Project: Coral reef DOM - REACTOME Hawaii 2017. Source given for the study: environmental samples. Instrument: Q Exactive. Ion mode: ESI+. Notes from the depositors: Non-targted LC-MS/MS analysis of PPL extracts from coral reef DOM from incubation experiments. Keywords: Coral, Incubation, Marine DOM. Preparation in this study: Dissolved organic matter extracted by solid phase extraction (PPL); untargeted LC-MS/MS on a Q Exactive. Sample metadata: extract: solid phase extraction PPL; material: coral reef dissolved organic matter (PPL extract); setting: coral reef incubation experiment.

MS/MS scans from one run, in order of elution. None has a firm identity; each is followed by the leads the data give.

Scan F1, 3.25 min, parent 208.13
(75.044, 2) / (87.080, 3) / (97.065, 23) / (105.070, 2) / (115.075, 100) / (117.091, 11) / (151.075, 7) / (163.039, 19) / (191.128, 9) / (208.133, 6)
Small ions: 117.091 C6H13O2+, 115.075 C6H11O2+, 97.065 C6H9O+.

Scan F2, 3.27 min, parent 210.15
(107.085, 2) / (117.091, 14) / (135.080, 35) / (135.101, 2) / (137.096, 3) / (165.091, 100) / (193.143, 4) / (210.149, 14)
Small ions: 135.080 C9H11O+, 117.091 C6H13O2+.

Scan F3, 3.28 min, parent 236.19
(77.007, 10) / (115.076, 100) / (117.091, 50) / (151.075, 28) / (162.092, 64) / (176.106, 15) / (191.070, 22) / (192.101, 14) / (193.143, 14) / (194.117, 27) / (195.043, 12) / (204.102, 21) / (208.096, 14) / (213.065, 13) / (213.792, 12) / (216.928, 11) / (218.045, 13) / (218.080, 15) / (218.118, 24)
Not annotated.

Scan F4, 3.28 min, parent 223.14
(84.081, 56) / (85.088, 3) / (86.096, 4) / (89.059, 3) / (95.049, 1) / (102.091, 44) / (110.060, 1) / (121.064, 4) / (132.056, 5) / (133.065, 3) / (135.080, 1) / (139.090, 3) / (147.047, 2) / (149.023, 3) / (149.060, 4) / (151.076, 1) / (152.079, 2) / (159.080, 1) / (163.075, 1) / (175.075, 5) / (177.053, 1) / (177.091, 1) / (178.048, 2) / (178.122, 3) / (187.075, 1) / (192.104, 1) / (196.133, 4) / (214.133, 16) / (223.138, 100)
Small ions: 102.091 C5H12NO+, 89.059 C4H9O2+, 86.096 C5H12N+, 84.081 C5H10N+.

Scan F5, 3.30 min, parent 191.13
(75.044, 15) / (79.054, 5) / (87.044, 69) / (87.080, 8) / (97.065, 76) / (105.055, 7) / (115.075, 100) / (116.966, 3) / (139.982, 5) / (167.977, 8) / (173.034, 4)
Not annotated.

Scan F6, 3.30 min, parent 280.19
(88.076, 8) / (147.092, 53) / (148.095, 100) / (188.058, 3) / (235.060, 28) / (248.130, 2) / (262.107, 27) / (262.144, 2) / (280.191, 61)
Small ions: 88.076 C4H10NO+.

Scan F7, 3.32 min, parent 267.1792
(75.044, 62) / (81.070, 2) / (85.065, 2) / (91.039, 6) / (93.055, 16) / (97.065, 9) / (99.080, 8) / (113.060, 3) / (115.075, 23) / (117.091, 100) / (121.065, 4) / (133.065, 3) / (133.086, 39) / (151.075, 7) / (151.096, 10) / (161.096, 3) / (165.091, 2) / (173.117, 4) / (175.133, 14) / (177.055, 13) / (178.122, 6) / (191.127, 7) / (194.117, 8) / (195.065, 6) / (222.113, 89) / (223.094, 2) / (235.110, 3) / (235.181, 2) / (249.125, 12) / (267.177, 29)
Small ions: 151.096 C6H15O4+, 133.086 C6H13O3+, 117.091 C6H13O2+, 99.080 C6H11O+, 97.065 C6H9O+, 93.055 C3H9O3+, 91.039 C3H7O3+, 75.044 C3H7O2+.

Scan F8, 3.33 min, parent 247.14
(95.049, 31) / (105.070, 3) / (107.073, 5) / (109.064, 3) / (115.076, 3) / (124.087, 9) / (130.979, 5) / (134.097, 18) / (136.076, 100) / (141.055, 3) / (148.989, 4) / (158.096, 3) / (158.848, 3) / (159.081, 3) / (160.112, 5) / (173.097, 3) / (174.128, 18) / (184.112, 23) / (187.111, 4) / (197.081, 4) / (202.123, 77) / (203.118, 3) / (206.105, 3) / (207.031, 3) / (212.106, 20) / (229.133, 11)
Small ions: 174.128 C12H16N+, 136.076 C8H10NO+, 134.097 C9H12N+, 124.087 C6H10N3+, 95.049 C6H7O+.

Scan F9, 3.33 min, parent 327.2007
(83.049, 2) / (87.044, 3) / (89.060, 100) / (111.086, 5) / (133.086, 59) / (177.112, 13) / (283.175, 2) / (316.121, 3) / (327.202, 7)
Small ions: 133.086 C6H13O3+, 89.060 C4H9O2+.

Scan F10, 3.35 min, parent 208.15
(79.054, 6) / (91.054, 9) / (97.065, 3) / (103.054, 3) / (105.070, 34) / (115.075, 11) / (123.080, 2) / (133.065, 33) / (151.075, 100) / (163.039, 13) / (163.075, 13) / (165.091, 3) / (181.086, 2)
Unassigned.

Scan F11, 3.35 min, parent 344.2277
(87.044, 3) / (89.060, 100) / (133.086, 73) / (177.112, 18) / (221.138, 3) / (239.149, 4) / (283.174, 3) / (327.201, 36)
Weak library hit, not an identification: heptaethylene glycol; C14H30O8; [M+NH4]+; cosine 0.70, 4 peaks. Small ions: 133.086 C6H13O3+, 89.060 C4H9O2+.

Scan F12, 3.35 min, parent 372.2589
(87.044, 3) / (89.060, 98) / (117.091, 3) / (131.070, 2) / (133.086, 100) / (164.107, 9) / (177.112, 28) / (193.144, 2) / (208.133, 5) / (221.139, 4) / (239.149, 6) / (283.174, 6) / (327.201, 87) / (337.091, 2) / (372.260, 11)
Small ions: 164.107 C10H14NO+, 133.086 C6H13O3+, 89.060 C4H9O2+.

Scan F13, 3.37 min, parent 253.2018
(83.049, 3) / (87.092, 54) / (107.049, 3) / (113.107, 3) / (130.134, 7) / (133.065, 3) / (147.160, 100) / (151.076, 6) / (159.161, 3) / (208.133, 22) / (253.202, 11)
Small ions: 147.160 C6H19N4+, 130.134 C6H16N3+, 87.092 C4H11N2+.

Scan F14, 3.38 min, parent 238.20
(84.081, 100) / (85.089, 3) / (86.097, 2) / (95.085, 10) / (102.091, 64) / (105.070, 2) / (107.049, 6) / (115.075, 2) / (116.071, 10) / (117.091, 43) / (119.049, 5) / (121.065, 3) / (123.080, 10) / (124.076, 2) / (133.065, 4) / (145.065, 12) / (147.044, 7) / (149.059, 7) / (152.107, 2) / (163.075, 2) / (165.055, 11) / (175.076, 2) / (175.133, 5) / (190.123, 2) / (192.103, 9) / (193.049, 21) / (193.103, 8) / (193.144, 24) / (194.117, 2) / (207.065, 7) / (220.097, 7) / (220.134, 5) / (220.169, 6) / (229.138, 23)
Unknown.

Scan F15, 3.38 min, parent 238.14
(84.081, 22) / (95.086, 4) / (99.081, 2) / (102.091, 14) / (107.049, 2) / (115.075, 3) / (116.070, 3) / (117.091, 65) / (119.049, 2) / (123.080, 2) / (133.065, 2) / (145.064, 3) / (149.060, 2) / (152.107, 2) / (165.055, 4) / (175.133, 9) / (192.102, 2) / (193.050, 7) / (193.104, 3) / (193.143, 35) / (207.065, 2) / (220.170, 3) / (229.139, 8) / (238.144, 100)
Small ions: 117.091 C6H13O2+, 102.091 C5H12NO+, 95.086 C7H11+, 84.081 C5H10N+.

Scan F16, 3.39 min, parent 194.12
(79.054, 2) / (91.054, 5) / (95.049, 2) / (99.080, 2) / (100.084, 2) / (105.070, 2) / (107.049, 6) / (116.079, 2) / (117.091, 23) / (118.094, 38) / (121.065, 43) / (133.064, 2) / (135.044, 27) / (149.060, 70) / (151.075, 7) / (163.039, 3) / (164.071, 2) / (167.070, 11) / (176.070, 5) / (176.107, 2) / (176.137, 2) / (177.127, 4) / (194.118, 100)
Small ions: 117.091 C6H13O2+.
